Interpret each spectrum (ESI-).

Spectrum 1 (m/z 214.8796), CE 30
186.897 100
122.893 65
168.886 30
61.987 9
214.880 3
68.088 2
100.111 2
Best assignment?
Likely inorganic or metal-containing ion. Confidence 0.80. Retention 14.1 min.

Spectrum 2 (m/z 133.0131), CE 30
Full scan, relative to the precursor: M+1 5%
115.003 100 C4H3O4- loss of H2O
71.012 51 C3H3O2- loss of CH2O3
133.013 12 precursor
79.913 9
What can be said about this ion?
Composition C4H5O5-; not identified further. This scan alone may not settle the call. Confidence 0.96. Retention 14.1 min.

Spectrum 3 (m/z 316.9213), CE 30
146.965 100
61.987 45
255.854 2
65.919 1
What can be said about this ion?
Likely inorganic or metal-containing ion. Confidence 0.65. Retention 14.1 min.

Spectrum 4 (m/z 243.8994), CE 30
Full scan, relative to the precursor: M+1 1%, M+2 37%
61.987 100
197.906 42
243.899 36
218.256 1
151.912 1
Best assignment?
Likely inorganic or metal-containing ion. This scan alone may not settle the call. Confidence 0.77. Retention 14.1 min.

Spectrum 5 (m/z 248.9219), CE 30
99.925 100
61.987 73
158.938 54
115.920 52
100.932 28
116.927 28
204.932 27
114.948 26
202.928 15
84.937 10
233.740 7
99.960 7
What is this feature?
Likely inorganic or metal-containing ion. Confidence 0.80. Retention 14.2 min.

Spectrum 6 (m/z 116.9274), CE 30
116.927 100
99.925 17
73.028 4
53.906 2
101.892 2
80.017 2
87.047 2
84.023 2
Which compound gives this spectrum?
Likely inorganic or metal-containing ion. This scan alone may not settle the call. Confidence 0.73. Retention 14.1 min.

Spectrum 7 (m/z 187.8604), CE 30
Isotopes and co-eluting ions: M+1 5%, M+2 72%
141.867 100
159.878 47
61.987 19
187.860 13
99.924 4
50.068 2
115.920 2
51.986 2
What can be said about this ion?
Likely inorganic or metal-containing ion. Confidence 0.80. Retention 14.1 min.

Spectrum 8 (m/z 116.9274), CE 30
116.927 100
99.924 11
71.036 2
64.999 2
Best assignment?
Likely inorganic or metal-containing ion. This scan alone may not settle the call. Confidence 0.77. Retention 14.1 min.

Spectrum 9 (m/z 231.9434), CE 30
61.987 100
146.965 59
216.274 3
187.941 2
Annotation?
Likely inorganic or metal-containing ion. Confidence 0.80. Retention 14.2 min.

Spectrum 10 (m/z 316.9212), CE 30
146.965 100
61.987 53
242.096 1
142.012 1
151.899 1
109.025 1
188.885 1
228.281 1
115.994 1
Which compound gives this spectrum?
Likely salt cluster ion: N4O12Na3-. Confidence 0.91. Retention 14.2 min.

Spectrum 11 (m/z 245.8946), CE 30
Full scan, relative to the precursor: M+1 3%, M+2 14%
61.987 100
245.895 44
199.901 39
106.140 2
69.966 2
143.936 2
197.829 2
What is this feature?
Likely inorganic or metal-containing ion. Confidence 0.65. Retention 14.0 min.

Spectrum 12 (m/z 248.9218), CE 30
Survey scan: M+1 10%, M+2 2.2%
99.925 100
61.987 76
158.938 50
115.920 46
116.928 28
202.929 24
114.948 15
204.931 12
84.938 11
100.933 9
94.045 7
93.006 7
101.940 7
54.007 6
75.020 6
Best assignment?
Likely inorganic or metal-containing ion. Confidence 0.80. Retention 14.1 min.

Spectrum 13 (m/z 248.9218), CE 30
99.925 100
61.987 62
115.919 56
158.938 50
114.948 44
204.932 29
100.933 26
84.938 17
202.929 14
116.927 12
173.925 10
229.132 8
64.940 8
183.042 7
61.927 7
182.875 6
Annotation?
Likely inorganic or metal-containing ion. Confidence 0.80. Retention 14.0 min.

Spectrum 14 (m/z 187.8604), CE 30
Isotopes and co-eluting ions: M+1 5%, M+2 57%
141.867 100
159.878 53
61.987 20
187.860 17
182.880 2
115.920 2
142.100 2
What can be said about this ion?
Likely inorganic or metal-containing ion. Confidence 0.80. Retention 14.1 min.

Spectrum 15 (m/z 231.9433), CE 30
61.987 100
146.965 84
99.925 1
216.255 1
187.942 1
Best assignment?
Likely inorganic or metal-containing ion. Confidence 0.80. Retention 14.0 min.

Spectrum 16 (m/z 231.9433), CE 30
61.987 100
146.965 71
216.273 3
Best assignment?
Likely salt cluster ion: N3O9Na2-. Confidence 0.97. Retention 14.1 min.

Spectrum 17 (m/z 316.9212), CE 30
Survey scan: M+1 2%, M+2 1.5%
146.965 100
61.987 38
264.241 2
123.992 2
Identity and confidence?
Likely inorganic or metal-containing ion. Confidence 0.65. Retention 14.1 min.

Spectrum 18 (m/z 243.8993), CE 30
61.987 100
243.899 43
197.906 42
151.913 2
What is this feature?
Likely inorganic or metal-containing ion. This scan alone may not settle the call. Confidence 0.78. Retention 14.1 min.

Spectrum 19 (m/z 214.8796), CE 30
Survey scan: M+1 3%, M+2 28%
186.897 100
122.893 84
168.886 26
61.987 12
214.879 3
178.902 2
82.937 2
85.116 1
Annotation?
Likely inorganic or metal-containing ion. Confidence 0.80. Retention 14.1 min.

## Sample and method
Sample origin: Arabidopsis thaliana
MS platform: Thermo Q Exactive HF hybrid Orbitrap
Preparation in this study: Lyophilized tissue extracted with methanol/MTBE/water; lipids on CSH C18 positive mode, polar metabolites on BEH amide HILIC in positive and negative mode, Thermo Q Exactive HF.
This injection: method: HILIC amide, negative mode; material: plant tissue
Title: Arabidopsis Nit1 knockout metabolomics
Accession: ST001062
